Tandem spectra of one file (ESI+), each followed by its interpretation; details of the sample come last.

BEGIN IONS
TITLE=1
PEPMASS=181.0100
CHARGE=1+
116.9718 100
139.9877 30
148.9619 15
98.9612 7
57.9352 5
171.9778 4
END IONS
Reads as inorganic or metal-containing ion. Eluted at 10.8 min.

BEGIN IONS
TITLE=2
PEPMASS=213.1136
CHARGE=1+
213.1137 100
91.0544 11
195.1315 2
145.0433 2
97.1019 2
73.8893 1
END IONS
Tentative composition C12H13N4+. Eluted at 11.8 min.
Annotated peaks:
  91.0544 C7H7+
  213.1137 C12H13N4+ (precursor)

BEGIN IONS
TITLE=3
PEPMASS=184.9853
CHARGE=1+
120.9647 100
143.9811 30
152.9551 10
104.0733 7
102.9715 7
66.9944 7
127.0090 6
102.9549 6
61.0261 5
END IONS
Reads as inorganic or metal-containing ion. Eluted at 10.1 min.

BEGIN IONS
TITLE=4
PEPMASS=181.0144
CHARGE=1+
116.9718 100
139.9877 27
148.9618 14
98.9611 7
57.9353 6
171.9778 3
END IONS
Reads as inorganic or metal-containing ion. Eluted at 10.4 min.

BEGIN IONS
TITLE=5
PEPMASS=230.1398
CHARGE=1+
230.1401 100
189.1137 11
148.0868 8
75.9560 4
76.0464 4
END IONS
Tentative composition C12H16N5+. Eluted at 11.8 min.
Annotated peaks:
  148.0868 C8H10N3+ loss of C4H6N2
  189.1137 C10H13N4+ loss of C2H3N
  230.1401 C12H16N5+ (precursor)

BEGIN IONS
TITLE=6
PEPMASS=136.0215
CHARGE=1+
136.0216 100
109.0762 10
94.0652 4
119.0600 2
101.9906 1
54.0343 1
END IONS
Tentative composition C7H6NS+. Eluted at 11.7 min.

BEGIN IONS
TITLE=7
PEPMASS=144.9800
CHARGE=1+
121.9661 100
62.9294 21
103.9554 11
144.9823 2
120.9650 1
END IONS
Reads as inorganic or metal-containing ion. A better scan would help confirm this. Eluted at 9.8 min.

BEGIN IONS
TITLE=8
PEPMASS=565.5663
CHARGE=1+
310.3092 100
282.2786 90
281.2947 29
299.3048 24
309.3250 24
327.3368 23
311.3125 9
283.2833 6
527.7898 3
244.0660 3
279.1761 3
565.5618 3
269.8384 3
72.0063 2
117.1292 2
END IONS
Likely N-[2-(hexadecanoylamino)ethyl]octadecanamide, CCCCCCCCCCCCCCCCCC(=O)NCCNC(=O)CCCCCCCCCCCCCCC or a close isomer (C36H72N2O2, [M+H]+). Class: Fatty Acyls. Eluted at 10.1 min.
Annotated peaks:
  281.2947 C18H37N2+
  282.2786 C18H36NO+
  299.3048 C18H39N2O+
  310.3092 C20H40NO+
  327.3368 C20H43N2O+
  565.5618 C36H73N2O2+ (precursor)
Chance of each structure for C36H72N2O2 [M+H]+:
  N-[2-(hexadecanoylamino)ethyl]octadecanamide, CCCCCCCCCCCCCCCCCC(=O)NCCNC(=O)CCCCCCCCCCCCCCC 73%
  something else 27%

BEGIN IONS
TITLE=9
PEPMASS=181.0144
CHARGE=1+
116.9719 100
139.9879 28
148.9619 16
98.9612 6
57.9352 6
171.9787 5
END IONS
Reads as inorganic or metal-containing ion. Eluted at 11.1 min.

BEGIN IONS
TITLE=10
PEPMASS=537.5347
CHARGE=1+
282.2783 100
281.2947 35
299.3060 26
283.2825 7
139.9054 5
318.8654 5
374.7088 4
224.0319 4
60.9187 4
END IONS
[M+H]+ of C34H68N2O2; a weak lead is N-[2-(hexadecanoylamino)ethyl]hexadecanamide, CCCCCCCCCCCCCCCC(=O)NCCNC(=O)CCCCCCCCCCCCCCC or something close to it. Class: Fatty Acyls. Eluted at 11.5 min.
Annotated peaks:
  281.2947 C18H37N2+
  282.2783 C18H36NO+
  299.3060 C18H39N2O+
Chance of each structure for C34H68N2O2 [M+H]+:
  N-[2-(hexadecanoylamino)ethyl]hexadecanamide, CCCCCCCCCCCCCCCC(=O)NCCNC(=O)CCCCCCCCCCCCCCC 67%
  something else 33%

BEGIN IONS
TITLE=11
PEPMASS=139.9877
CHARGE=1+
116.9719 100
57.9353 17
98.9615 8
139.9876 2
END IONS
Reads as inorganic or metal-containing ion. Eluted at 10.3 min.

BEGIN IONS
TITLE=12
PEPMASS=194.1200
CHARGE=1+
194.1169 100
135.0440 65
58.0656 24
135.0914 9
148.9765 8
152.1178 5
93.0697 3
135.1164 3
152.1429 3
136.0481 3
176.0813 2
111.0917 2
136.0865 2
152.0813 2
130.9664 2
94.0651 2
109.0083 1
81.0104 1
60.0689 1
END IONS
Small ions: 58.0656 C3H8N+. No formula scored well. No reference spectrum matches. Eluted at 11.8 min.

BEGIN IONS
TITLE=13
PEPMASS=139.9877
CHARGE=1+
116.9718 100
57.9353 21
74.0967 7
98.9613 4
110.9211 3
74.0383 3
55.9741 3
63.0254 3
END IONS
Reads as inorganic or metal-containing ion. A better scan would help confirm this. Eluted at 11.5 min.

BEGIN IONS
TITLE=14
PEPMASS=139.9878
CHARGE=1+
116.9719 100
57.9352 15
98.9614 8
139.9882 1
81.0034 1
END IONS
Reads as inorganic or metal-containing ion. Eluted at 11.0 min.

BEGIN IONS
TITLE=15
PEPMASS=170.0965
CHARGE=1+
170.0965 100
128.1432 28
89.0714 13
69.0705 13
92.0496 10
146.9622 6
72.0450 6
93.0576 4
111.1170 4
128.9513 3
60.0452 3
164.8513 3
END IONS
Ion formula C12H12N+; adduct and structure open. Eluted at 11.7 min.

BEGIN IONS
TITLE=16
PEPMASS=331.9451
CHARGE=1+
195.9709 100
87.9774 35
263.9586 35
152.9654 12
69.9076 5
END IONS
Reads as inorganic or metal-containing ion. Eluted at 11.7 min.

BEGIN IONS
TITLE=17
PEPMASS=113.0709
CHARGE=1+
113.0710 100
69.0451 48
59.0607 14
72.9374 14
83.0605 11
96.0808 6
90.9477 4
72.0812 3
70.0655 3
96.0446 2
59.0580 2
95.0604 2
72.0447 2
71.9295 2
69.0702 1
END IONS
C5H9N2O+; most likely C5H8N2O as [M+H]+. No structure assigned. Eluted at 11.8 min.
Annotated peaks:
  59.0607 C2H7N2+ loss of C3H2O
  69.0451 C3H5N2+ loss of C2H4O
  70.0655 C4H8N+ loss of HNCO
  83.0605 C4H7N2+ loss of CH2O
  96.0446 C5H6NO+ loss of NH3
  113.0710 C5H9N2O+ (precursor)
Chance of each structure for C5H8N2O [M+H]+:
  OCCn1ccnc1 17%
  something else 83%

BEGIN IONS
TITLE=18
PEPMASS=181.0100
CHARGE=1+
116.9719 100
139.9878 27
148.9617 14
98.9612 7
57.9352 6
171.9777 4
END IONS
Reads as inorganic or metal-containing ion. Eluted at 9.9 min.

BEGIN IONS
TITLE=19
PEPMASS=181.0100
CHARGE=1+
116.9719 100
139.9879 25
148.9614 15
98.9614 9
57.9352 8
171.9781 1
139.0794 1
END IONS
Reads as inorganic or metal-containing ion. Eluted at 11.5 min.

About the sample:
Source: Rattus
MS platform: Q Exactive
Study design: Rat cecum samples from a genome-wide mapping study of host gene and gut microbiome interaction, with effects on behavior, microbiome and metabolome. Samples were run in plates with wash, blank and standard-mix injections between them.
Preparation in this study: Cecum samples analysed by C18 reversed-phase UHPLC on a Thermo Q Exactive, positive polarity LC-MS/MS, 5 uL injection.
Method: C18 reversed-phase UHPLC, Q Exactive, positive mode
Material: cecum
Dataset: SEED - Rat Cecum
Tags: SEED, CMI, rat, cecum
MassIVE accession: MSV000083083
